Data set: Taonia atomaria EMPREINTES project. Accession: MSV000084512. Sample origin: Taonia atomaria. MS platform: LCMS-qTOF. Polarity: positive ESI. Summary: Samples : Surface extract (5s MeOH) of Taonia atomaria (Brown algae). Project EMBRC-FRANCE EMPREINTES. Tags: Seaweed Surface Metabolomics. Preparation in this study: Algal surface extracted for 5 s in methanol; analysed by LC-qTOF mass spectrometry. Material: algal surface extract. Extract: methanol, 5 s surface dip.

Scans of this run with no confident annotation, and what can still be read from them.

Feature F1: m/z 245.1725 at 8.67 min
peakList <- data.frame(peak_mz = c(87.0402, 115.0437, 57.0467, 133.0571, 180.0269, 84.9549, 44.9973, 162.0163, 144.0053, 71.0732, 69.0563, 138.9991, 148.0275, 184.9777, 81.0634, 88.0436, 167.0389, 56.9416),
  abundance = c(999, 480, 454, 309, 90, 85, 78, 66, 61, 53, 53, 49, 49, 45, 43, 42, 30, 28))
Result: Best ion formula, uncertain: C13H25O4+. Much of the strong signal is not assigned to this ion.

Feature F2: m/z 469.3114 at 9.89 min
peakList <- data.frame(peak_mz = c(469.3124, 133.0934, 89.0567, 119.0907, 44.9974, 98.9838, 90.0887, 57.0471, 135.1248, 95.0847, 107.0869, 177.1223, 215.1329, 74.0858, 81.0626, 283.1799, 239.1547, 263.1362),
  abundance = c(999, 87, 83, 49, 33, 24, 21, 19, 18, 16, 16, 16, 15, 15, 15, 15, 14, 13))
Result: By mass alone: 107.0869 C8H11+. No confident formula. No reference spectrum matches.

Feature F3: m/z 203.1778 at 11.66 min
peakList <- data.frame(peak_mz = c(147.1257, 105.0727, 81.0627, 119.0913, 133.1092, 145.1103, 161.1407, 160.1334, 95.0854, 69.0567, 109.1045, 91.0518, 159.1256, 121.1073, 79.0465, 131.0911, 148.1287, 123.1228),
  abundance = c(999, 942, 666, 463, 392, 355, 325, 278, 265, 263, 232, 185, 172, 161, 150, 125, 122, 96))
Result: Best ion formula, uncertain: C15H23+. A better scan would help confirm this. Much of the strong signal is not assigned to this ion.

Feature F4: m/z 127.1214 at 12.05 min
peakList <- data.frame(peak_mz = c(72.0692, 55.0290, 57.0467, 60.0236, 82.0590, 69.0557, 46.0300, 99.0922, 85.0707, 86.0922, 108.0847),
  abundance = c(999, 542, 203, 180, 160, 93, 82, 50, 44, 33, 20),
  ion = c(NA, "C2H3N2+ (loss of C5H12)", NA, NA, NA, NA, NA, "C5H11N2+ (loss of C2H4)", NA, NA, NA))
Result: C7H15N2+; most likely C7H14N2 as [M+H]+. No structure assigned. Estimated probability 0.75.

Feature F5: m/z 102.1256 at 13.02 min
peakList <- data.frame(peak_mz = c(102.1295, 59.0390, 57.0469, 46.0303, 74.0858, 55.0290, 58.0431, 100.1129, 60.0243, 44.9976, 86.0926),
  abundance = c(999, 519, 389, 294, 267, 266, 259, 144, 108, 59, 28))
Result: No confident formula. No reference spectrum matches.

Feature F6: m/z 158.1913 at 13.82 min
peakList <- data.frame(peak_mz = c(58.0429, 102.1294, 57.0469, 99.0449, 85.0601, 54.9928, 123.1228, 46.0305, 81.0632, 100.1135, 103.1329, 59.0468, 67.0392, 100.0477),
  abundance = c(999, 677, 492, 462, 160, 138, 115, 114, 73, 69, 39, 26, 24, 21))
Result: Mass differences fit C4H8 to 102.1294. No confident formula. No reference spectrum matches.

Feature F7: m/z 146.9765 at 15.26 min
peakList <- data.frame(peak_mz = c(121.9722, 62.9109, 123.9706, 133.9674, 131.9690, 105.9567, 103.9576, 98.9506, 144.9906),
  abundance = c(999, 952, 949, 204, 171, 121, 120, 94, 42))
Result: Reads as inorganic or metal-containing ion. Estimated probability 0.80.

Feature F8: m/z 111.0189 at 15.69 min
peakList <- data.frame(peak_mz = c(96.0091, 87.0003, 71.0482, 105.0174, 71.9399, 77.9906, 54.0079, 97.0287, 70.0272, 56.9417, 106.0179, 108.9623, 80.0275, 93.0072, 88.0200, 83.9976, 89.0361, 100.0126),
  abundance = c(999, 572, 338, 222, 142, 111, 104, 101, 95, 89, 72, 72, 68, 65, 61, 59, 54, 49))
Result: By mass alone: 96.0091 C4H2NO2+. No confident formula. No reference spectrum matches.

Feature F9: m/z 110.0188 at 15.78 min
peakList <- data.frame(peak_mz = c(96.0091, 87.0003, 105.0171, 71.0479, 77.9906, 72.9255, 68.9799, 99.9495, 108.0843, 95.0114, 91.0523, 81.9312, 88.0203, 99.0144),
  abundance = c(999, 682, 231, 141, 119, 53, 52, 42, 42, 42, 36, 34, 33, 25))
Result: No confident formula. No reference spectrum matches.
